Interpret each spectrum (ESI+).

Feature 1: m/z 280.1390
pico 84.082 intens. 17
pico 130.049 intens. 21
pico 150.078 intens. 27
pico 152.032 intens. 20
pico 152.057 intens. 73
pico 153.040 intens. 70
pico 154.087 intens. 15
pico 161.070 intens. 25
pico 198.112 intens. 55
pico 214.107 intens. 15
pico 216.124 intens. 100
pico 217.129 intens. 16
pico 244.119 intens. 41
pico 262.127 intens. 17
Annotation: C11H22NO7+; most likely C11H21NO7 as [M+H]+. No structure assigned. A better scan would help confirm this. Retention 0.3 min.
Possible structures for C11H21NO7 [M+H]+ (probability): N-(1-Deoxy-1-fructosyl)valine, CC(C)C(NCC1(O)OC(CO)C(O)C1O)C(=O)O 0.07; CC(C)C(NCC(=O)C(O)C(O)C(O)CO)C(=O)O 0.06; N-(1-deoxy-fructopyranos-1-yl)-valine betaine, CC(C)C(NCC1(O)OCC(O)C(O)C1O)C(=O)O 0.05; not listed 0.82
Fragment ions: 84.082 C5H10N+; 153.040 C4H9O6+; 154.087 C8H12NO2+; 198.112 C10H16NO3+; 214.107 C10H16NO4+; 216.124 C10H18NO4+; 244.119 C11H18NO5+

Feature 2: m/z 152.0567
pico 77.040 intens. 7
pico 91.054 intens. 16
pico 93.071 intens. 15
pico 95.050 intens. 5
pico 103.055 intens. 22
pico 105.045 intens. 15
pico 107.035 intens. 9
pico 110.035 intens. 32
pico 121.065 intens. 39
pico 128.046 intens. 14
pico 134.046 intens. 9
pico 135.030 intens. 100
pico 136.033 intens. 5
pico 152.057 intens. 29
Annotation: The ion is C5H6N5O+. A better scan would help confirm this. Retention 0.4 min.
Fragment ions: 107.035 C4H3N4+; 110.035 C4H4N3O+; 134.046 C5H4N5+; 135.030 C5H3N4O+; 152.057 C5H6N5O+ precursor

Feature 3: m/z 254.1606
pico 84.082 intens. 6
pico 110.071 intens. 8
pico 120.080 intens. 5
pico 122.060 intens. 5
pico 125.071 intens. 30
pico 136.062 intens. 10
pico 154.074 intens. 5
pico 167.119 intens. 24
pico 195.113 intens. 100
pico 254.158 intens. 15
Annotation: [M+H]+ of C11H19N5O2; a weak lead is Verpacamide A, NC(N)=NCCCC1NC(=O)C2CCCN2C1=O or something close to it. Retention 0.5 min.
Possible structures for C11H19N5O2 [M+H]+ (probability): Verpacamide A, NC(N)=NCCCC1NC(=O)C2CCCN2C1=O 0.65; not listed 0.35
Fragment ions: 110.071 C5H8N3+; 122.060 C7H8NO+; 125.071 C6H9N2O+; 136.062 C5H6N5+; 167.119 C9H15N2O+; 195.113 C10H15N2O2+

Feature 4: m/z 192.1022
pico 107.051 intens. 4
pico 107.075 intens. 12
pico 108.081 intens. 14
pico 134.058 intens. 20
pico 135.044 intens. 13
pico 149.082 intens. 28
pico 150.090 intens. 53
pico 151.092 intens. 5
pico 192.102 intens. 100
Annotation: The ion is C11H14NO2+. A better scan would help confirm this. Retention 2.8 min.

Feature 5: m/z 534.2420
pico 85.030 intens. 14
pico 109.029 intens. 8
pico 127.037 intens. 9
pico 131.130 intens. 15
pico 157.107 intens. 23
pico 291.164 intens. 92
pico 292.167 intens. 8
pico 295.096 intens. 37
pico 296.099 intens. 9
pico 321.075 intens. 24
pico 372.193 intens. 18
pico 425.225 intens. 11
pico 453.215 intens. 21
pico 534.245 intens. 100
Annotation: Small ions: 131.130 C5H15N4+, 109.029 C6H5O2+. No confident formula. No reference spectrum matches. Retention 3.2 min.

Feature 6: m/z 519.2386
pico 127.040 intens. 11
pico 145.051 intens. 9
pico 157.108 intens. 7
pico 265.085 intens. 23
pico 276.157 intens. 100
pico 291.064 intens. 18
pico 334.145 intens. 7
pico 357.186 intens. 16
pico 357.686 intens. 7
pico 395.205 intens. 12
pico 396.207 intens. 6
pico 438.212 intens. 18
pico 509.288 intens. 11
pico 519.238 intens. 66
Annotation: Losses from the precursor: C6H10O5 to 357.186. Small ions: 157.108 C6H13N4O+, 127.040 C6H7O3+. No confident formula. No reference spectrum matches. Retention 3.2 min.

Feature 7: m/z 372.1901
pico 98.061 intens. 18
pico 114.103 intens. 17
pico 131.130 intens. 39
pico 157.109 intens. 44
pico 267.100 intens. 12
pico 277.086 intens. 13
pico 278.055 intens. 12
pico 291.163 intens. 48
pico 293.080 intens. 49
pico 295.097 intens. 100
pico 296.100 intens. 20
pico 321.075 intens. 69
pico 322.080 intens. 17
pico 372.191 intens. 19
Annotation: Small ions: 157.109 C6H13N4O+, 131.130 C5H15N4+, 98.061 C5H8NO+. No confident formula. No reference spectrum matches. Retention 3.2 min.

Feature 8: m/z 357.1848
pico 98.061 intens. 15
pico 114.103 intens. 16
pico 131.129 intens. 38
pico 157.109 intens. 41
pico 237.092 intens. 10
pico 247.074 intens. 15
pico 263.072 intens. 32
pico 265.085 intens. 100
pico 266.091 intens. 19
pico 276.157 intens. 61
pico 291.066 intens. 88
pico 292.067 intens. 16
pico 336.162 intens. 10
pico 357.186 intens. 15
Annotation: Small ions: 131.129 C5H15N4+, 98.061 C5H8NO+. No confident formula. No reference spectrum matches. Retention 3.2 min.

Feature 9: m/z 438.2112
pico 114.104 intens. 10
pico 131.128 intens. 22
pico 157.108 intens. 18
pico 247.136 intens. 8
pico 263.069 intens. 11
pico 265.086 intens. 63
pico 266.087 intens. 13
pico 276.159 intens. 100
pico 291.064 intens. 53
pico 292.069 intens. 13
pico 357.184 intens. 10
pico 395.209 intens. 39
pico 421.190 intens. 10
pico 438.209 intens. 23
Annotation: Losses from the precursor: C6H10O5 to 276.159. Small ions: 157.108 C6H13N4O+. No confident formula. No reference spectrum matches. Retention 3.2 min.

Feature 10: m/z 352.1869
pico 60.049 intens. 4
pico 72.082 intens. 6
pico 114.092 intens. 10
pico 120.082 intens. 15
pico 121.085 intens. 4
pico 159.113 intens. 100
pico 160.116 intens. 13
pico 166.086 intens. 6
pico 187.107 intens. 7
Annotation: [M+H]+ of C17H25N3O5; a weak lead is Ser-Val-Phe, CC(C)C(NC(=O)C(N)CO)C(=O)NC(Cc1ccccc1)C(=O)O or something close to it. Retention 3.3 min.
Possible structures for C17H25N3O5 [M+H]+ (probability): Ser-Val-Phe, CC(C)C(NC(=O)C(N)CO)C(=O)NC(Cc1ccccc1)C(=O)O 0.55; not listed 0.45
Fragment ions: 114.092 C6H12NO+; 120.082 C8H10N+; 159.113 C7H15N2O2+; 166.086 C9H12NO2+

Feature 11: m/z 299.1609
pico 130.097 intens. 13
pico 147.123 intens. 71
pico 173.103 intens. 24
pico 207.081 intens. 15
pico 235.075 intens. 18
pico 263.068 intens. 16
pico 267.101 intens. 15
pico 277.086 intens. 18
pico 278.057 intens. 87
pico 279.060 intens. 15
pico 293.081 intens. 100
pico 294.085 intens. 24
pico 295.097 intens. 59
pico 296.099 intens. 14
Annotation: Small ions: 130.097 C5H12N3O+. No confident formula. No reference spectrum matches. Retention 3.4 min.

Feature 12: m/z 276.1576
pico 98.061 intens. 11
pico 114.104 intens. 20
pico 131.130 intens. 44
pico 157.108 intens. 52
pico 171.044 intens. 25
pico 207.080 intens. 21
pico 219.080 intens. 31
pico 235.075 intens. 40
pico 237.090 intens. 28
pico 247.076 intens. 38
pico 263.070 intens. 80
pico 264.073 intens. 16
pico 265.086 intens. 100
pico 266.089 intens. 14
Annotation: Losses from the precursor: C6H10O5 to 114.104. Small ions: 157.108 C6H13N4O+, 131.130 C5H15N4+, 98.061 C5H8NO+. No confident formula. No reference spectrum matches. Retention 3.5 min.

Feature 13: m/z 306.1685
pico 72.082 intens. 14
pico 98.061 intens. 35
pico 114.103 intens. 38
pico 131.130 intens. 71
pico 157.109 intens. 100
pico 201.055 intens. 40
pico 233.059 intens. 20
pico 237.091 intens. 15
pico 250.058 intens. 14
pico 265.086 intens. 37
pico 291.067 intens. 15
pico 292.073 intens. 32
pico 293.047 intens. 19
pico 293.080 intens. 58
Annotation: Tentative composition C15H25NNaO4+. This ion alone may not settle the call. Some main peaks are unassigned, so the spectrum may be mixed. Retention 3.6 min.

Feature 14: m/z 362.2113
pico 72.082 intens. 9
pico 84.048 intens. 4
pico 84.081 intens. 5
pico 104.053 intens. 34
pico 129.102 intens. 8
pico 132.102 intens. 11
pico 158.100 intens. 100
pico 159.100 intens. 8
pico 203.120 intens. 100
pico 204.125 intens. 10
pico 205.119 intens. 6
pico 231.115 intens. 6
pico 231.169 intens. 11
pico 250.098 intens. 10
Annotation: C16H32N3O4S+; most likely C16H31N3O4S as [M+H]+. No structure assigned. Retention 3.7 min.
Fragment ions: 84.081 C5H10N+; 104.053 C4H10NS+; 129.102 C6H13N2O+; 132.102 C6H14NO2+; 158.100 C8H16NS+; 205.119 C8H17N2O4+; 231.115 C10H19N2O2S+

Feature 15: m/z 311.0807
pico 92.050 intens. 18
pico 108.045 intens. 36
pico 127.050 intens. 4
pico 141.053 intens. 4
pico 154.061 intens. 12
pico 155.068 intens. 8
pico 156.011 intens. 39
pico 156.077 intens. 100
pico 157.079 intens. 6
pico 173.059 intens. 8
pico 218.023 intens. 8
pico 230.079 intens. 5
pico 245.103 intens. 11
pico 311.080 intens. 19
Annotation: [M+H]+ of C12H14N4O4S, probably Sulfadimethoxine, COc1cc(NS(=O)(=O)c2ccc(N)cc2)nc(OC)n1. Retention 4.4 min.
Possible structures for C12H14N4O4S [M+H]+ (probability): Sulfadimethoxine, COc1cc(NS(=O)(=O)c2ccc(N)cc2)nc(OC)n1 0.79; sulphamoprine, COc1cc(OC)nc(NS(=O)(=O)c2ccc(N)cc2)n1 0.09; Sulfadoxine, COc1ncnc(NS(=O)(=O)c2ccc(N)cc2)c1OC 0.05; not listed 0.07
Fragment ions: 92.050 C6H6N+ (*c1ccc(N)cc1); 108.045 C6H6NO+; 154.061 C6H8N3O2+ (*Nc1cc(OC)nc(OC)n1); 156.011 C6H6NO2S+ (*S(=O)(=O)c1ccc(N)cc1); 156.077 C6H10N3O2+ (*Nc1cc(OC)nc(OC)n1); 218.023 C6H8N3O4S+ (*S(=O)(=O)Nc1cc(OC)nc(OC)n1); 245.103 C12H13N4O2+; 311.080 C12H15N4O4S+ precursor

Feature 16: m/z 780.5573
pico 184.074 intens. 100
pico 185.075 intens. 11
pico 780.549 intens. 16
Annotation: C44H79NO8P+; most likely C44H78NO8P as [M+H]+. No structure assigned. Class: Glycerophospholipids. Retention 7.2 min.
Fragment ions: 184.074 C5H15NO4P+; 780.549 C44H79NO8P+ precursor

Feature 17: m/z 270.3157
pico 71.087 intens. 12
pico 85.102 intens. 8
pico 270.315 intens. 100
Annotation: The ion is C18H40N+. A better scan would help confirm this. Retention 7.9 min.

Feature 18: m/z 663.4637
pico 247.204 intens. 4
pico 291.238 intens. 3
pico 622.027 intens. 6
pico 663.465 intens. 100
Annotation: Tentative composition C33H68NaO11+. This ion alone may not settle the call. Retention 8.2 min.

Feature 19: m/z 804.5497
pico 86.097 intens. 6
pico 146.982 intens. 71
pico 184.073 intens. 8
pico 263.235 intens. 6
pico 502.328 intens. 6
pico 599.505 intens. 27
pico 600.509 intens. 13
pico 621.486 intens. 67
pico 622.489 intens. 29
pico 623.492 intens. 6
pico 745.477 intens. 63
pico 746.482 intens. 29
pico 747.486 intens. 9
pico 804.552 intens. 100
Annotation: A weak lead: PC 36:4, C44H80NO8P, [M+Na]+. Retention 9.4 min.
Fragment ions: 86.097 C5H12N+; 146.982 C2H5NaO4P+; 263.235 C16H32NaO+; 599.505 C39H67O4+; 745.477 C41H71NaO8P+; 804.552 C44H80NNaO8P+ precursor

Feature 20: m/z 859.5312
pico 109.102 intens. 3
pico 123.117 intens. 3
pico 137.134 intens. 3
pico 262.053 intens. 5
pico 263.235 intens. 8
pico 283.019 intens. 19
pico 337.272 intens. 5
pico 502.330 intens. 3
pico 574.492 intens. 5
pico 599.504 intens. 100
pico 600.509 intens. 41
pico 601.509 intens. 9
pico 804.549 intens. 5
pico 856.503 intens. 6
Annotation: A weak lead: PI 36:4, C45H79O13P, [M+H]+. Retention 9.4 min.
Fragment ions: 599.504 C39H67O4+

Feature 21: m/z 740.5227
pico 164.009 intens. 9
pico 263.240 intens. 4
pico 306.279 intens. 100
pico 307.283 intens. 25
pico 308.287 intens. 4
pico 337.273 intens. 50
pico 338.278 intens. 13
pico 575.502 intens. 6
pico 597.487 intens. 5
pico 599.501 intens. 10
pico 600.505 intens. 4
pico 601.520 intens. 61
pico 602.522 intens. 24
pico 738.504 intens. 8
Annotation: Likely LNAPE 18:2/N-18:2, CCCCCC=CCC=CCCCCCCCC(=O)NCCOP(=O)(O)OCC(O)COC(=O)CCCCCCCC=CCC=CCCCCC or a close isomer (C41H74NO8P, [M+H]+). Class: Glycerophospholipids. Retention 9.4 min.
Possible structures for C41H74NO8P [M+H]+ (probability): LNAPE 18:2/N-18:2, CCCCCC=CCC=CCCCCCCCC(=O)NCCOP(=O)(O)OCC(O)COC(=O)CCCCCCCC=CCC=CCCCCC 0.75; not listed 0.25
Fragment ions: 306.279 C20H36NO+; 337.273 C21H37O3+; 575.502 C37H67O4+; 599.501 C39H67O4+; 601.520 C39H69O4+

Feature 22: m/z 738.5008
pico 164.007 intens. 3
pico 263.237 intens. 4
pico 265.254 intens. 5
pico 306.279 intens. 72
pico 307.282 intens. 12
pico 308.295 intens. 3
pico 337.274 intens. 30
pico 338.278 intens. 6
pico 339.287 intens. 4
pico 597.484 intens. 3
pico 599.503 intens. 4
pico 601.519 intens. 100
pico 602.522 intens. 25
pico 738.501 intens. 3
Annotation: C39H74NNaO8P+; most likely C39H74NO8P as [M+Na]+. No structure assigned. Class: Glycerophospholipids. Retention 9.5 min.
Fragment ions: 263.237 C18H31O+; 265.254 C18H33O+; 306.279 C20H36NO+; 337.274 C21H37O3+; 599.503 C37H68NaO4+; 601.519 C37H70NaO4+; 738.501 C39H74NNaO8P+ precursor

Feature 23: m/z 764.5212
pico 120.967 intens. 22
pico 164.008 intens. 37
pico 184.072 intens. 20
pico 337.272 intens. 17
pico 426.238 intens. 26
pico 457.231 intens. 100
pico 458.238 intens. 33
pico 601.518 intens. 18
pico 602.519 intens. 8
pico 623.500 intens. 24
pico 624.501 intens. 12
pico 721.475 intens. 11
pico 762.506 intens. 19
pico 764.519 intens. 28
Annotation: Tentative composition C41H76NNaO8P+. Retention 9.5 min.
Fragment ions: 164.008 C2H8NNaO4P+; 337.272 C19H38NaO3+; 426.238 C20H38NNaO5P+; 457.231 C21H39NaO7P+; 623.500 C39H68NaO4+; 624.501 C40H66NO4+; 764.519 C41H76NNaO8P+ precursor

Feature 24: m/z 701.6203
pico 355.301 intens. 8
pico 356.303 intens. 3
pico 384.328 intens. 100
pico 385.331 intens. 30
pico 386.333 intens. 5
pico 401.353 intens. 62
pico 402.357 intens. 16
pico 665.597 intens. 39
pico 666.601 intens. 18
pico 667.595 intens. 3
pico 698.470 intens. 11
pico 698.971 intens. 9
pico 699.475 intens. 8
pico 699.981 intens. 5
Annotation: Tentative composition C44H81N2O4+. Retention 9.6 min.
Possible structures for C44H80N2O4 [M+H]+ (probability): CCCCCCC(O)CCCCCCCCCCC(=O)NCc1cccc(CNC(=O)CCCCCCCCCCC(O)CCCCCC)c1 0.28; CCCCCCC(O)CCCCCCCCCCC(=O)NCc1ccc(CNC(=O)CCCCCCCCCCC(O)CCCCCC)cc1 0.17; CCCCCCCC(O)CCCCCCCCCC(=O)NCc1cccc(CNC(=O)CCCCCCCCCC(O)CCCCCCC)c1 0.03; not listed 0.52
Fragment ions: 355.301 C25H39O+; 384.328 C26H42NO+; 401.353 C26H45N2O+; 665.597 C44H77N2O2+

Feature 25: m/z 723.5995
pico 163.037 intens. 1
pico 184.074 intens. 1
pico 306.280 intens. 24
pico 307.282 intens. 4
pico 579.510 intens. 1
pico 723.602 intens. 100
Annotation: Tentative composition C46H79N2O4+. A better scan would help confirm this. Retention 9.7 min.
Fragment ions: 306.280 C20H36NO+; 579.510 C35H67N2O4+; 723.602 C46H79N2O4+ precursor

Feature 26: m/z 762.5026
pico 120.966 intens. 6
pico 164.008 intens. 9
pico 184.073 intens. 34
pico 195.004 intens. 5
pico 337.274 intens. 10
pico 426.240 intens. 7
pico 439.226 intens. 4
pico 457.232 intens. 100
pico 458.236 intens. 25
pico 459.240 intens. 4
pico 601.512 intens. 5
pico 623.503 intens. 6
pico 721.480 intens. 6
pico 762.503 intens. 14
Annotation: C41H74NNaO8P+; most likely C41H74NO8P as [M+Na]+. No structure assigned. Class: Glycerophospholipids. Retention 9.7 min.
Possible structures for C41H74NO8P [M+Na]+ (probability): LNAPE 18:2/N-18:2, CCCCCC=CCC=CCCCCCCCC(=O)NCCOP(=O)(O)OCC(O)COC(=O)CCCCCCCC=CCC=CCCCCC 0.30; not listed 0.70
Fragment ions: 164.008 C2H8NNaO4P+; 195.004 C3H9NaO6P+; 337.274 C21H37O3+; 439.226 C23H36O6P+; 457.232 C21H39NaO7P+; 762.503 C41H74NNaO8P+ precursor

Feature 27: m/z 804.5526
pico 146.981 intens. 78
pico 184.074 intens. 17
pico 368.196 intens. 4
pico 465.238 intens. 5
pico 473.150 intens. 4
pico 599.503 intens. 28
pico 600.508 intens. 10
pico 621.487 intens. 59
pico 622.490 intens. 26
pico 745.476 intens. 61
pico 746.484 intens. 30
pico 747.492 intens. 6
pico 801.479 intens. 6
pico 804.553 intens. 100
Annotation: The ion is C44H80NNaO8P+. Class: Glycerophospholipids. Retention 9.9 min.
Fragment ions: 368.196 C17H32NNaO4P+; 465.238 C23H39NaO6P+; 745.476 C41H71NaO8P+; 746.484 C41H72NaO8P+•; 747.492 C41H73NaO8P+; 804.553 C44H80NNaO8P+ precursor

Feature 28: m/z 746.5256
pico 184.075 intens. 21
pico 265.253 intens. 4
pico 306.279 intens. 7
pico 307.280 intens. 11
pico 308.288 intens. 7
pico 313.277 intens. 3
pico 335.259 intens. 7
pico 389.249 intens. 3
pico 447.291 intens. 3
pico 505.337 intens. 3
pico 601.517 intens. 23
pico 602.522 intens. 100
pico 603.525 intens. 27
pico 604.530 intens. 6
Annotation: Tentative composition C36H76NO14+. This spectrum alone may not be enough to confirm it. Retention 9.9 min.

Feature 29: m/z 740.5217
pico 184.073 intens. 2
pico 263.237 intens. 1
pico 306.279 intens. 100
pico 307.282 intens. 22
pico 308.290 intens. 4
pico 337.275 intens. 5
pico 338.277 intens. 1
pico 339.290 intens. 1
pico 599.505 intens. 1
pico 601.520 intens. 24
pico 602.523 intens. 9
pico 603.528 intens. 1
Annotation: Likely LNAPE 18:2/N-18:2, CCCCCC=CCC=CCCCCCCCC(=O)NCCOP(=O)(O)OCC(O)COC(=O)CCCCCCCC=CCC=CCCCCC or a close isomer (C41H74NO8P, [M+H]+). Class: Glycerophospholipids. Retention 10.1 min.
Possible structures for C41H74NO8P [M+H]+ (probability): LNAPE 18:2/N-18:2, CCCCCC=CCC=CCCCCCCCC(=O)NCCOP(=O)(O)OCC(O)COC(=O)CCCCCCCC=CCC=CCCCCC 0.77; not listed 0.23
Fragment ions: 306.279 C20H36NO+; 337.275 C21H37O3+; 601.520 C39H69O4+

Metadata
Source given for the study: food metagenome
Acquired on: maXis
Study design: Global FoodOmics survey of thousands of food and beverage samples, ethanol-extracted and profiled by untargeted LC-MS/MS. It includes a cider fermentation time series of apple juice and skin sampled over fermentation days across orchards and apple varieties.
Extract: ethanol-water
Material: beverage
Method: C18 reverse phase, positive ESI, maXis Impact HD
Data set: GFOP - Food - Plate1-26;28
Repository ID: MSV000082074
